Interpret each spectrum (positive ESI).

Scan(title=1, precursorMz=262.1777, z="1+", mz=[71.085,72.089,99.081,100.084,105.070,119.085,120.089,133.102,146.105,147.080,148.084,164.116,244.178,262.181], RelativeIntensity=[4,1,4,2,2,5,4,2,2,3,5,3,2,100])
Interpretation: Small ions: 99.081 C6H11O+, 71.085 C5H11+. tR 12.2 min. CE 32.

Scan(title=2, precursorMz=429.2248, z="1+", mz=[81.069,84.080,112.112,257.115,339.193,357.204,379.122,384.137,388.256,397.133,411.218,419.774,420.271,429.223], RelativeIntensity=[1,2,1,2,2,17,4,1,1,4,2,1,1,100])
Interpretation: Small ions: 112.112 C7H14N+, 84.080 C5H10N+, 81.069 C6H9+. tR 12.2 min. CE 32.

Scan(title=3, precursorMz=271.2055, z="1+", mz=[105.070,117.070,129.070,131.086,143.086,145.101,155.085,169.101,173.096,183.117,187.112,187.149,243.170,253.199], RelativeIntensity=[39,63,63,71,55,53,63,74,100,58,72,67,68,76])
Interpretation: Small ions: 169.101 C13H13+, 155.085 C12H11+, 145.101 C11H13+, 143.086 C11H11+, 131.086 C10H11+, 129.070 C10H9+, 117.070 C9H9+, 105.070 C8H9+. tR 12.2 min. CE 32.

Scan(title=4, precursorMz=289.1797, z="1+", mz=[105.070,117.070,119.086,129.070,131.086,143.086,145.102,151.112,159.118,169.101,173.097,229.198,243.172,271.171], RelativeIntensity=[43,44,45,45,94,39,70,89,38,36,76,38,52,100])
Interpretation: Composition C18H25O3+; not identified further. Estimated probability 0.99. The spectrum may be mixed. tR 12.2 min. CE 32.
Possible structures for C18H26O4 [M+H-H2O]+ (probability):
CCC=CCC1=C(C=CC(O)CCCCC(=O)O)CCC1=O 0.06
CCC=CCC1=C(C=CC(O)CCCCC(=O)O)C(=O)CC1 0.04
none of these 0.90
Peak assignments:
m/z 105.070 C8H9+
m/z 117.070 C9H9+
m/z 119.086 C9H11+
m/z 129.070 C10H9+
m/z 131.086 C10H11+
m/z 143.086 C11H11+
m/z 145.102 C11H13+
m/z 151.112 C10H15O+
m/z 159.118 C12H15+
m/z 169.101 C13H13+
m/z 173.097 C12H13O+

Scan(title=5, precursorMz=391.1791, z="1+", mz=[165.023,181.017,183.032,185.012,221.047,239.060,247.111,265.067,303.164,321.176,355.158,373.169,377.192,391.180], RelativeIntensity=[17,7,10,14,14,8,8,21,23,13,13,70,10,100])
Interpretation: Likely metal adduct ion. Estimated probability 0.56. tR 12.2 min. CE 32.

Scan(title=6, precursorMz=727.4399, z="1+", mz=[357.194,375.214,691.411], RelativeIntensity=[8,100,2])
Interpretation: Best ion formula, uncertain: C40H64NaO10+. A better scan would help confirm this. Estimated probability 0.79. tR 12.2 min. CE 32.
Peak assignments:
m/z 375.214 C20H32NaO5+

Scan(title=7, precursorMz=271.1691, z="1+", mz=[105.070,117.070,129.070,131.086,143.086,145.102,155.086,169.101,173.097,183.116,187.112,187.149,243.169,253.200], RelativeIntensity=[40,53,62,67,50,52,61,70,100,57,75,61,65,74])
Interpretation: Best ion formula, uncertain: C18H23O2+. Estimated probability 0.78. The spectrum may be mixed. tR 12.2 min. CE 32.
Peak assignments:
m/z 105.070 C8H9+
m/z 117.070 C9H9+
m/z 129.070 C10H9+
m/z 131.086 C10H11+
m/z 143.086 C11H11+
m/z 145.102 C11H13+
m/z 155.086 C12H11+
m/z 169.101 C13H13+
m/z 173.097 C12H13O+ loss of C6H10O
m/z 183.116 C14H15+ loss of C4H8O2
m/z 187.112 C13H15O+ loss of C5H8O
m/z 187.149 C14H19+ loss of C4H4O2

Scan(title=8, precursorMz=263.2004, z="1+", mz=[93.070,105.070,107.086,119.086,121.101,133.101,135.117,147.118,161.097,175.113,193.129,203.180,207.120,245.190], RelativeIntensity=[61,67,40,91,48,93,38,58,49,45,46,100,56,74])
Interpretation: Mass differences fit H2O to 245.190, C2H4O2 to 203.180. Tentative formulas, best first: C17H27O2+ (score 0.89, explains 63%). Assuming C17H27O2+: assigned ions: 245.190 C17H25O+, 203.180 C15H23+, 175.113 C12H15O+, 161.097 C11H13O+, 147.118 C11H15+, 135.117 C10H15+, 133.101 C10H13+, 121.101 C9H13+, 119.086 C9H11+, 107.086 C8H11+, 105.070 C8H9+, 93.070 C7H9+. tR 12.2 min. CE 32.

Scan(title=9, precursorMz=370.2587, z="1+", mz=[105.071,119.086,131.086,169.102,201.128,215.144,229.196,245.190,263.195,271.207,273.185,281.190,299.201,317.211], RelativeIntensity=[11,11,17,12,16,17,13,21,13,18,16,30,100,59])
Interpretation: [M+NH4]+ of C20H32O5; probably Prostaglandin E2, CCCCCC(O)C=CC1C(O)CC(=O)C1CC=CCCCC(=O)O or a near isomer. Likely class: Fatty Acyls. Estimated probability 0.83. tR 12.2 min. CE 32.
Possible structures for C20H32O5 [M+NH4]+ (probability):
Prostaglandin E2, CCCCCC(O)C=CC1C(O)CC(=O)C1CC=CCCCC(=O)O 0.49
CCCCCC=CCC1C(=O)CC(O)C1C=CC(O)CCCC(=O)O 0.09
none of these 0.42
Peak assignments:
m/z 105.071 C8H9+
m/z 119.086 C9H11+
m/z 131.086 C10H11+
m/z 201.128 C14H17O+
m/z 245.190 C17H25O+
m/z 271.207 C19H27O+ loss of CH9NO4
m/z 273.185 C18H25O2+ loss of C2H11NO3
m/z 281.190 C20H25O+ loss of H11NO4
m/z 299.201 C20H27O2+ loss of H9NO3
m/z 317.211 C20H29O3+ loss of 2 H2O + NH3

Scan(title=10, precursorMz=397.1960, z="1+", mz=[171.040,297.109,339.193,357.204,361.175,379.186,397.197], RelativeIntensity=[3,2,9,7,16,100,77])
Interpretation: Mass differences fit H2O to 379.186, 2 H2O to 361.175. tR 12.2 min. CE 32.

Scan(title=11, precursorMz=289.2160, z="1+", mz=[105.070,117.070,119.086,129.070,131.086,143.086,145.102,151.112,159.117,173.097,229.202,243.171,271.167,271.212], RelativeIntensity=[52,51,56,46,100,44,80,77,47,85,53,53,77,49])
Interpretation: Tentative formulas, best first: C19H29O2+ (score 0.54, explains 67%). Assuming C19H29O2+: assigned ions: 173.097 C12H13O+, 159.117 C12H15+, 151.112 C10H15O+, 145.102 C11H13+, 143.086 C11H11+, 131.086 C10H11+, 129.070 C10H9+, 119.086 C9H11+, 117.070 C9H9+, 105.070 C8H9+. tR 12.2 min. CE 32.

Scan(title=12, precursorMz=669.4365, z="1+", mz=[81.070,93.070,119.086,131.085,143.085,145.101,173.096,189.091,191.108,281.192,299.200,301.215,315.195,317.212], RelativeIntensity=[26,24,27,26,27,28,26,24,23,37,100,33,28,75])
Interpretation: Best ion formula, uncertain: C40H61O8+. A better scan would help confirm this. Estimated probability 0.81. tR 12.2 min. CE 32.
Peak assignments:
m/z 81.070 C6H9+
m/z 93.070 C7H9+
m/z 119.086 C9H11+
m/z 131.085 C10H11+
m/z 143.085 C11H11+
m/z 145.101 C11H13+
m/z 173.096 C12H13O+
m/z 189.091 C12H13O2+
m/z 191.108 C12H15O2+
m/z 299.200 C20H27O2+
m/z 315.195 C20H27O3+
m/z 317.212 C20H29O3+

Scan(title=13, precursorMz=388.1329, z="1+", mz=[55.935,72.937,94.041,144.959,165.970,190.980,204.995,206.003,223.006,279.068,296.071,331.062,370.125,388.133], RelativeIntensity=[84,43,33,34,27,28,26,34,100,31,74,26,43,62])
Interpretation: Reads as iron adduct ion (FeC17H31NO3Cl+). Estimated probability 0.81. tR 12.2 min. CE 32.

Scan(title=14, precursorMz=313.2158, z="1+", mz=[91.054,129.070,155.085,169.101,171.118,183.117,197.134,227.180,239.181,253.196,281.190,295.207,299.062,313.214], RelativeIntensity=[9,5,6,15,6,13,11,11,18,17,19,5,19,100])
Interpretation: Mass differences fit CH4O to 281.190. Small ions: 169.101 C13H13+, 129.070 C10H9+, 91.054 C7H7+. Possible markers: 91.054 (benzyl or tropylium). tR 12.2 min. CE 32.

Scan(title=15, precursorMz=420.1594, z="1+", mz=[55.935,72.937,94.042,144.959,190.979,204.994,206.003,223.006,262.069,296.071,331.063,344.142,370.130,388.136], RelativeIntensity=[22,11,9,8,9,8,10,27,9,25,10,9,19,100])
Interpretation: Reads as iron adduct ion (FeC18H35NO4Cl+). Estimated probability 0.81. tR 12.2 min. CE 32.

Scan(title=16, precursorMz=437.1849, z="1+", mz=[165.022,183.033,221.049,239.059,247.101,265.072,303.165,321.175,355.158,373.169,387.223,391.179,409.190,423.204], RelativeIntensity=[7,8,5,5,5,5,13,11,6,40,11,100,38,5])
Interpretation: Mass differences fit CO to 409.190, CH2O2 to 391.179, CH2O2 + H2O to 373.169. Tentative formulas, best first: C20H29N4O5S+ (score 0.12, explains 81%). tR 12.2 min. CE 32.

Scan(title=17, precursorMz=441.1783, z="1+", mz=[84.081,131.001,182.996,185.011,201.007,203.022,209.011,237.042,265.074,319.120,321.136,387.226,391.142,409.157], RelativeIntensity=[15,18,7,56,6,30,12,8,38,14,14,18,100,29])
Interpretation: Small ions: 84.081 C5H10N+. Tentative formulas, best first: C21H30ClN2O6+ (score 0.22, explains 79%). tR 12.2 min. CE 32.

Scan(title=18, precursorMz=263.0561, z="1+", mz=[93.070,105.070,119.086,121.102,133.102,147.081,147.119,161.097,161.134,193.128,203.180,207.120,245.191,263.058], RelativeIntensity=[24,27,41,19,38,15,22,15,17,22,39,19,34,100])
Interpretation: Likely inorganic or metal-containing ion. A better scan would help confirm this. Estimated probability 0.78. The spectrum may be mixed. tR 12.2 min. CE 32.

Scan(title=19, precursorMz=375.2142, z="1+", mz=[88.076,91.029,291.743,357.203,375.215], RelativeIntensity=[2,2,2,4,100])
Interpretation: Best ion formula, uncertain: C20H32NaO5+. tR 12.2 min. CE 32.

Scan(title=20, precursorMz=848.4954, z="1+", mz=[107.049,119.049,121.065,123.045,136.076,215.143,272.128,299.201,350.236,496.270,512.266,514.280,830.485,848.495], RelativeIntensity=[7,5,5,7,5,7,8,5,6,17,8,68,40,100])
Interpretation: Mass differences fit H2O to 830.485. Small ions: 136.076 C8H10NO+, 123.045 C7H7O2+, 121.065 C8H9O+, 107.049 C7H7O+. tR 12.3 min. CE 32.

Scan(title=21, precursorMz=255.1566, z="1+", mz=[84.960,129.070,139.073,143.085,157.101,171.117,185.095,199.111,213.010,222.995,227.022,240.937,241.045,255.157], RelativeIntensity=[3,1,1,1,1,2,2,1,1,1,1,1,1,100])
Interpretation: Not annotated. tR 12.3 min. CE 32.

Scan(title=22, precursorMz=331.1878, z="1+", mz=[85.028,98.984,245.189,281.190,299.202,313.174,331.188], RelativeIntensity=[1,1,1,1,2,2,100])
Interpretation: Best ion formula, uncertain: C18H28NaO4+. tR 12.3 min. CE 32.

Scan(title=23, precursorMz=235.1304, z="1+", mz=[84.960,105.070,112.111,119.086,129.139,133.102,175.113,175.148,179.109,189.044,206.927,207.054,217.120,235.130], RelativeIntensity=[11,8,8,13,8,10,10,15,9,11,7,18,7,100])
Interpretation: Composition C12H20NaO3+; not identified further. This ion alone may not settle the call. tR 12.3 min. CE 32.

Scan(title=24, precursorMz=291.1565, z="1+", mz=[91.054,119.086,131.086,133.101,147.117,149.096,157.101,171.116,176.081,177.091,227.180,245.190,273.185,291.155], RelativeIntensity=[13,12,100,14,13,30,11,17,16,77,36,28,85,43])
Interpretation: Best ion formula, uncertain: C15H24NaO4+. A better scan would help confirm this. Estimated probability 0.80. tR 12.3 min. CE 32.
Peak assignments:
m/z 91.054 C7H7+
m/z 119.086 C9H11+
m/z 131.086 C10H11+
m/z 133.101 C10H13+
m/z 147.117 C11H15+
m/z 149.096 C10H13O+
m/z 157.101 C12H13+
m/z 171.116 C13H15+
m/z 177.091 C11H13O2+
m/z 291.155 C15H24NaO4+ (precursor)

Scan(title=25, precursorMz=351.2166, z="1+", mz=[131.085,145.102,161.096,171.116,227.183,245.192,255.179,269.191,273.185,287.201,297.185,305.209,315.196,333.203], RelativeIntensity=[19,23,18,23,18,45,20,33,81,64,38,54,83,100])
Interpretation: Likely formula C20H30O5 ([M+H]+, ion C20H31O5+). Estimated probability 0.95. tR 12.3 min. CE 32.
Peak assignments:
m/z 131.085 C10H11+
m/z 145.102 C11H13+
m/z 161.096 C11H13O+
m/z 171.116 C13H15+
m/z 269.191 C19H25O+ loss of CH6O4
m/z 273.185 C18H25O2+ loss of C2H6O3
m/z 287.201 C19H27O2+ loss of CH2O2 + H2O
m/z 297.185 C20H25O2+ loss of 3 H2O
m/z 315.196 C20H27O3+ loss of 2 H2O

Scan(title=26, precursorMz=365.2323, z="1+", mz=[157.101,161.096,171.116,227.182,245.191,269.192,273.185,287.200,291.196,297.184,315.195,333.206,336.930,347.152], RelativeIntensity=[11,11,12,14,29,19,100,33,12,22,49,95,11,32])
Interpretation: Likely formula C21H32O5 ([M+H]+, ion C21H33O5+). Estimated probability 0.82. tR 12.3 min. CE 32.
Peak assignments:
m/z 157.101 C12H13+
m/z 161.096 C11H13O+
m/z 245.191 C17H25O+
m/z 273.185 C18H25O2+ loss of C3H8O3
m/z 287.200 C19H27O2+ loss of C2H6O3
m/z 291.196 C18H27O3+ loss of C3H6O2
m/z 315.195 C20H27O3+ loss of CH6O2
m/z 333.206 C20H29O4+ loss of CH4O

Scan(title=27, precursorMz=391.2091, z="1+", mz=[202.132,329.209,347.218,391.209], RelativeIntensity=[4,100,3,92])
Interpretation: Likely formula C20H32O6 ([M+Na]+, ion C20H32NaO6+). Estimated probability 0.78. tR 12.3 min. CE 32.
Peak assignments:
m/z 329.209 C19H30NaO3+ loss of CH2O3
m/z 391.209 C20H32NaO6+ (precursor)

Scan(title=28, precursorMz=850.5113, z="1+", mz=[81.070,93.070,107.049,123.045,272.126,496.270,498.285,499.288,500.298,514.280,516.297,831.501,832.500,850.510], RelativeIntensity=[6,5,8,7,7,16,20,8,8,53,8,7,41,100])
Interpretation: Mass differences fit H2O to 832.500. Small ions: 123.045 C7H7O2+, 107.049 C7H7O+, 93.070 C7H9+, 81.070 C6H9+. tR 12.3 min. CE 32.

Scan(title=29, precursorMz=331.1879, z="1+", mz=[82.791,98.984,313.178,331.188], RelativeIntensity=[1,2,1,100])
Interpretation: Best ion formula, uncertain: C18H28NaO4+. Estimated probability 0.67. tR 12.3 min. CE 32.
Peak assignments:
m/z 313.178 C18H26NaO3+ loss of H2O
m/z 331.188 C18H28NaO4+ (precursor)

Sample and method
Source: Homo sapiens
Instrument: Thermo Q Exactive HF-X Orbitrap
Run details: material: seminal plasma; birth outcome: Live birth; clinical group: low semen quality; chromatography: Reversed phase; Acquity UPLC HSS T3 C18 (100 x 2.1mm, 1.8um); seminal quality: LSQ
Dataset: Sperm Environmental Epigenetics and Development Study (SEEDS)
